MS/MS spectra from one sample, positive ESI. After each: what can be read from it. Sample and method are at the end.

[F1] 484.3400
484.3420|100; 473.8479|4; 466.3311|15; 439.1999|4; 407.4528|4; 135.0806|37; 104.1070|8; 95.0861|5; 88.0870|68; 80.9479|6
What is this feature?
Ion formula probably C30H46NO4+. This scan alone may not settle the call. Eluted at 208 s.

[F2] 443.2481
336.2678|3; 261.0632|4; 177.1127|7 <C8H17O4+>; 133.0858|35 <C6H13O3+>; 89.0598|81 <C4H9O2+>; 88.0869|19; 87.0445|6 <C4H7O2+>; 81.0701|3; 80.9482|3; 73.0287|100 <C3H5O2+>
Which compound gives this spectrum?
Ion C19H39O11+, likely [M+H]+ of C19H38O11; structure open. Eluted at 197 s.
Chance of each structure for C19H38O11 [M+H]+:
  O=COCCOCCOCCOCCOCCOCCOCCOCCOCCO (in silico) (0.17)
  O=C(O)CCOCCOCCOCCOCCOCCOCCOCCOCCO (0.05)
  other (0.78)

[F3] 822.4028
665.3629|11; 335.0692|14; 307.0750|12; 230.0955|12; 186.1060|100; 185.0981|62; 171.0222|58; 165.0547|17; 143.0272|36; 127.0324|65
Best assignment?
No formula scored well. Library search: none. Eluted at 209 s.

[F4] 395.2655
395.2650|100 <C20H35N4O4+ precursor>; 189.1344|13 <C7H17N4O2+>; 172.1079|16 <C7H14N3O2+>; 165.1275|76 <C11H17O+>; 130.0864|9 <C6H12NO2+>; 126.1026|12 <C6H12N3+>; 101.0597|8 <C5H9O2+>; 87.0443|10 <C4H7O2+>; 84.0809|25 <C5H10N+>; 69.0339|16 <C4H5O+>
Best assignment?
Ion C20H35N4O4+, likely [M+H]+ of C20H34N4O4; structure open. Likely class: Carboxylic acids and derivatives. Eluted at 185 s.

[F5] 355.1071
323.0810|12 <C13H15N4O4S+ loss of CH4O>; 305.0697|100 <C13H13N4O3S+ loss of CH6O2>; 259.1188|90 <C13H15N4O2+ loss of CH4O3S>; 257.1030|10 <C13H13N4O2+ loss of CH6O3S>; 244.0956|13 <C12H12N4O2+•>; 243.0875|14 <C12H11N4O2+>; 133.0860|38 <C6H13O3+>; 121.0649|30 <C8H9O+>; 89.0598|72 <C4H9O2+>; 73.0287|80 <C3H5O2+>
What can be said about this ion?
Ion formula probably C14H19N4O5S+. Eluted at 176 s.

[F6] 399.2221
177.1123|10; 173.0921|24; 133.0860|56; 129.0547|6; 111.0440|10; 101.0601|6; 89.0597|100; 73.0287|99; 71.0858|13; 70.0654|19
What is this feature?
Low-mass fragments fit 173.0921 C7H13N2O3+, 133.0860 C6H13O3+, 129.0547 C6H9O3+, 101.0601 C5H9O2+, 89.0597 C4H9O2+, 73.0287 C3H5O2+, 71.0858 C5H11+, 70.0654 C4H8N+. Commonly read as 133.0860 (polyethylene glycol unit), 89.0597 (polyethylene glycol unit), 70.0654 (proline immonium), though other structures fit. No formula scored well. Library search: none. Eluted at 184 s.

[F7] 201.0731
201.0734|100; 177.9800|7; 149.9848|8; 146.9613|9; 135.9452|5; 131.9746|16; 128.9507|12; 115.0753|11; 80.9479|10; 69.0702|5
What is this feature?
Reads as inorganic or metal-containing ion. Eluted at 184 s.

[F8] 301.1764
283.1745|10; 198.1488|50 <C11H20NO2+>; 133.0860|20 <C6H13O3+>; 101.0598|22 <C5H9O2+>; 89.0598|38 <C4H9O2+>; 86.0965|100 <C5H12N+>; 85.0650|16 <C5H9O+>; 83.0493|47 <C5H7O+>; 76.0395|18 <C2H6NO2+>; 57.0703|10 <C4H9+>
Annotation?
Ion C14H25N2O5+, likely [M+H]+ of C14H24N2O5; structure open. This scan alone may not settle the call. Eluted at 181 s.

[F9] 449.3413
449.3411|21 <C31H45O2+ precursor>; 191.1792|18 <C14H23+>; 163.1483|100 <C12H19+>; 163.0755|8 <C10H11O2+>; 149.1323|38 <C11H17+>; 123.0441|29 <C7H7O2+>; 121.1011|20 <C9H13+>; 109.1012|21 <C8H13+>; 95.0853|11 <C7H11+>; 81.0702|10 <C6H9+>
Identity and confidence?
Ion formula probably C31H45O2+. Likely class: Prenol lipids. Eluted at 204 s.

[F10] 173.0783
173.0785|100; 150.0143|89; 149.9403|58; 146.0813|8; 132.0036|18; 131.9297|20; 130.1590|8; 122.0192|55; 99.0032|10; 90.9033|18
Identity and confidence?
Ion formula probably C6H14NaO4+. This scan alone may not settle the call. Some main peaks are unassigned, so the spectrum may be mixed. Eluted at 203 s.

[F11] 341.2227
233.1370|7; 232.1332|100 <C14H18NO2+>; 198.1486|11 <C11H20NO2+>; 133.0860|3; 116.0706|90 <C5H10NO2+>; 110.0965|30 <C7H12N+>; 87.0441|19 <C4H7O2+>; 86.0965|17 <C5H12N+>; 85.0649|3; 70.0655|17 <C4H8N+>
Identity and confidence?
Ion formula probably C21H29N2O2+. Eluted at 199 s.

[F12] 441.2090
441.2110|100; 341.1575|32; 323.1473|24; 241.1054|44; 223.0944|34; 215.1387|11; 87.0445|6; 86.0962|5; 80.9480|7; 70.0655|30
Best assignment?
Low-mass fragments fit 87.0445 C4H7O2+, 86.0962 C5H12N+, 70.0655 C4H8N+. Commonly read as 70.0655 (proline immonium), though other structures fit. Tentative formulas, best first: C16H34N4O8P+ 0.16. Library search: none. Eluted at 212 s.

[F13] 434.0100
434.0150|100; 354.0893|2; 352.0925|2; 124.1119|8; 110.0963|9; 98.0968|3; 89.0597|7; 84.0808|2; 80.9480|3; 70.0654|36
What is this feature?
Low-mass fragments fit 124.1119 C8H14N+, 110.0963 C7H12N+, 98.0968 C6H12N+, 89.0597 C4H9O2+, 84.0808 C5H10N+, 70.0654 C4H8N+. Commonly read as 89.0597 (polyethylene glycol unit), 70.0654 (proline immonium), though other structures fit. No formula scored well. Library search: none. Eluted at 174 s.

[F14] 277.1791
277.1795|100 <C17H25O3+ precursor>; 235.1693|89 <C15H23O2+ loss of C2H2O>; 230.8805|9; 179.1066|6 <C11H15O2+ loss of C6H10O>; 171.1372|5 <C10H19O2+>; 93.8643|4; 57.0704|17 <C4H9+>; 50.9101|3
Identity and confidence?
Tentatively (2,6-ditert-butyl-4-formylphenyl) acetate, CC(=O)Oc1c(C(C)(C)C)cc(C=O)cc1C(C)(C)C or a related isomer (C17H24O3, [M+H]+). Eluted at 215 s.
Chance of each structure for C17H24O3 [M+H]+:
  (2,6-ditert-butyl-4-formylphenyl) acetate, CC(=O)Oc1c(C(C)(C)C)cc(C=O)cc1C(C)(C)C (0.21)
  (2,4-ditert-butyl-6-formylphenyl) acetate, CC(=O)Oc1c(C=O)cc(C(C)(C)C)cc1C(C)(C)C (0.05)
  (3,6-ditert-butyl-2-formylphenyl) acetate, CC(=O)Oc1c(C(C)(C)C)ccc(C(C)(C)C)c1C=O (0.03)
  CC(=O)OC=C1C=C(C(C)(C)C)C(=O)C(C(C)(C)C)=C1 (0.03)
  other (0.68)

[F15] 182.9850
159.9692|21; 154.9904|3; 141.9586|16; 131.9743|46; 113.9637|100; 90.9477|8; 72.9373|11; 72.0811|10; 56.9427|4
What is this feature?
Reads as inorganic or metal-containing ion. Eluted at 213 s.

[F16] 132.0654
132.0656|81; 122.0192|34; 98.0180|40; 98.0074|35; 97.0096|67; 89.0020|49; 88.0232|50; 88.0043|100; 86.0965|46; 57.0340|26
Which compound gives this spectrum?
Ion formula probably C5H10NO3+. This spectrum alone may not be enough to confirm it. Some main peaks are unassigned, so the spectrum may be mixed. Eluted at 179 s.

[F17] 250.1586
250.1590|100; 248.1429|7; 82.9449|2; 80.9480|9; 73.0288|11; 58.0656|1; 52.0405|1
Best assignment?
Ion formula probably C18H20N+. Another ion of the same compound would help confirm this. Eluted at 177 s.

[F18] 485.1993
485.1990|100 <C21H34NaO11+ precursor>; 399.1630|19; 381.1538|8; 313.1248|23 <C13H22NaO7+>; 299.1091|10 <C12H20NaO7+>; 295.1142|21 <C13H20NaO6+>; 209.0790|22 <C9H14NaO4+>; 195.0627|8 <C8H12NaO4+>; 89.0598|7 <C4H9O2+>; 87.0441|8 <C4H7O2+>
What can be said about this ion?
Ion formula probably C21H34NaO11+. Eluted at 189 s.

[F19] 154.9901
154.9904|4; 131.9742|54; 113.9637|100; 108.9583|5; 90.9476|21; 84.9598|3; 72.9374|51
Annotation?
Reads as inorganic or metal-containing ion. Eluted at 188 s.

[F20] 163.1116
163.1115|28 <C11H15O+ precursor>; 146.0817|4; 139.9821|16; 136.0841|4; 135.0804|54 <C9H11O+ loss of C2H4>; 117.0546|4; 116.9665|6; 108.0522|4; 107.0491|100 <C7H7O+ loss of C4H8>; 105.0337|4 <C7H5O+ loss of C4H10>
What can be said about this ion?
The ion is C11H15O+. This scan alone may not settle the call. Eluted at 187 s.

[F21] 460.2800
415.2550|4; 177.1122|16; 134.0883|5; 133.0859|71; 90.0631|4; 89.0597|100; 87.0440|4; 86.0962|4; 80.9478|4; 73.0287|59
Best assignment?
Low-mass fragments fit 89.0597 C4H9O2+, 73.0287 C3H5O2+. Commonly read as 89.0597 (polyethylene glycol unit), though other structures fit. Tentative formulas, best first: C25H38N3O5+ 0.40; C23H43NO6P+ 0.24; C21H44NNaO6P+ 0.17. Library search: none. Eluted at 202 s.

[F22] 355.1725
355.1730|37 <C16H28NaO7+ precursor>; 308.8990|6; 283.1756|3; 241.1045|9 <C10H18NaO5+>; 237.1109|12; 177.1126|9 <C8H17O4+>; 133.0860|54 <C6H13O3+>; 89.0597|100 <C4H9O2+>; 85.0285|8 <C4H5O2+>; 73.0287|88 <C3H5O2+>
Which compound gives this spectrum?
Ion C16H28NaO7+, likely [M+Na]+ of C16H28O7; structure open. Eluted at 211 s.

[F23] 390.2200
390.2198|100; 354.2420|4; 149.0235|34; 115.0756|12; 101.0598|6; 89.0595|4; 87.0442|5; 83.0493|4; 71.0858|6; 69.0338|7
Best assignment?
Low-mass fragments fit 115.0756 C6H11O2+, 101.0598 C5H9O2+, 89.0595 C4H9O2+, 87.0442 C4H7O2+, 83.0493 C5H7O+, 71.0858 C5H11+, 69.0338 C4H5O+. No formula scored well. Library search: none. Eluted at 183 s.

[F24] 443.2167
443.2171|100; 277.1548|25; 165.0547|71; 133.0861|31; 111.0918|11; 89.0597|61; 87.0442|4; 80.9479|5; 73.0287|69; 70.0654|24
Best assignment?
Tentative formulas, best first: C24H31N2O6+ 0.60. If C24H31N2O6+: main product ions: 277.1548 C15H21N2O3+, 165.0547 C9H9O3+, 111.0918 C6H11N2+, 87.0442 C4H7O2+, 73.0287 C3H5O2+, 70.0654 C4H8N+. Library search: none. Eluted at 191 s.

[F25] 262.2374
262.2368|100 <C14H32NO3+ precursor>; 214.2168|31 <C13H28NO+ loss of CH4O2>; 122.0815|4 <C4H12NO3+>; 90.9766|6; 88.0756|3 <C4H10NO+>; 87.0441|30 <C4H7O2+>; 84.9596|3; 74.0603|3 <C3H8NO+>; 58.0658|3 <C3H8N+>; 57.0704|4 <C4H9+>
What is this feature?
Ion formula probably C14H32NO3+. Eluted at 184 s.
Chance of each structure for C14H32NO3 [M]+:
  CCCCCCCCCC[N+](CO)(CO)CCO (in silico) (0.08)
  CCCCCCCCCC[N+](O)(CCO)CCO (in silico) (0.05)
  other (0.87)

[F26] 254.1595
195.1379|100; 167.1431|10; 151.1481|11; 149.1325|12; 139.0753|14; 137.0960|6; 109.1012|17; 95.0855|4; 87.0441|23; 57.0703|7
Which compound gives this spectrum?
The ion is C10H24NO6+. This scan alone may not settle the call. Some main peaks are unassigned, so the spectrum may be mixed. Eluted at 202 s.

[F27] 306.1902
288.2685|16; 266.1713|14; 115.0751|13 <C6H11O2+>; 95.0856|30 <C7H11+>; 87.0441|100 <C4H7O2+>; 80.9480|53; 78.1075|12; 65.8849|11
Annotation?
Ion formula probably C14H28NO6+. Eluted at 180 s.

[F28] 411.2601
411.2601|100 <C20H35N4O5+ precursor>; 188.1030|8 <C7H14N3O3+>; 171.0768|13 <C7H11N2O3+>; 165.1275|69 <C11H17O+>; 145.0973|18 <C6H13N2O2+>; 142.0978|11 <C6H12N3O+>; 128.0706|22 <C6H10NO2+>; 100.0760|7 <C5H10NO+>; 82.0653|9 <C5H8N+>; 70.0654|7 <C4H8N+>
Annotation?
Ion C20H35N4O5+, likely [M+H]+ of C20H34N4O5; structure open. Eluted at 179 s.

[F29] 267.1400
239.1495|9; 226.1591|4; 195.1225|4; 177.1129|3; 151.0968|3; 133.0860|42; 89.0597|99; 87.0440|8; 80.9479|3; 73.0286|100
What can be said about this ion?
Low-mass fragments fit 89.0597 C4H9O2+, 87.0440 C4H7O2+, 73.0286 C3H5O2+. Commonly read as 89.0597 (polyethylene glycol unit), though other structures fit. No formula scored well. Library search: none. Eluted at 195 s.

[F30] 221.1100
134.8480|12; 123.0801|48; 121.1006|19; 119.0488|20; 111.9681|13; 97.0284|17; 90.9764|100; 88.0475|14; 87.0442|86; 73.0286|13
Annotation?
Low-mass fragments fit 121.1006 C9H13+. No formula scored well. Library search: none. Eluted at 173 s.

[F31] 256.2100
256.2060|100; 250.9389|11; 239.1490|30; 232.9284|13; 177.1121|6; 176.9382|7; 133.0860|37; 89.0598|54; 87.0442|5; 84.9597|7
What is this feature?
No formula scored well. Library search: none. Eluted at 189 s.

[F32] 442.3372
425.3112|3; 233.1750|5 <C12H25O4+>; 175.1330|16 <C9H19O3+>; 133.0859|3; 117.0911|38 <C6H13O2+>; 115.0753|5 <C6H11O2+>; 89.0598|7 <C4H9O2+>; 73.0287|6 <C3H5O2+>; 59.0496|100 <C3H7O+>; 57.0340|10 <C3H5O+>
Best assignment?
[M+NH4]+ of C21H44O8, probably PPG (7), CC(O)COC(C)COC(C)COC(C)COC(C)COC(C)COC(C)CO. Likely class: Organooxygen compounds. Eluted at 180 s.
Chance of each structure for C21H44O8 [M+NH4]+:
  PPG (7), CC(O)COC(C)COC(C)COC(C)COC(C)COC(C)COC(C)CO (0.86)
  CC(O)COCC(C)OCC(C)OCC(C)OCC(C)OCC(C)OCC(C)O (0.03)
  other (0.11)

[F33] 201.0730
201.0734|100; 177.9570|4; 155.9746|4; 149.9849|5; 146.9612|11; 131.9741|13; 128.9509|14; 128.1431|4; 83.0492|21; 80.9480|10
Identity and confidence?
Reads as inorganic or metal-containing ion. Eluted at 210 s.

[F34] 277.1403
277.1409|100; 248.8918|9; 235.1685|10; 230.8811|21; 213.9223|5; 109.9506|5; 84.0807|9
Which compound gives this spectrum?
Reads as inorganic or metal-containing ion. Eluted at 203 s.

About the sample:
Source given for the study: environmental samples
Acquired on: Q Exactive
Preparation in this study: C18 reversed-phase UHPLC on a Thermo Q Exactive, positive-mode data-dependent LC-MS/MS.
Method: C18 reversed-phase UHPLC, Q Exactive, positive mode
Project: EMP 500 Metabolomics
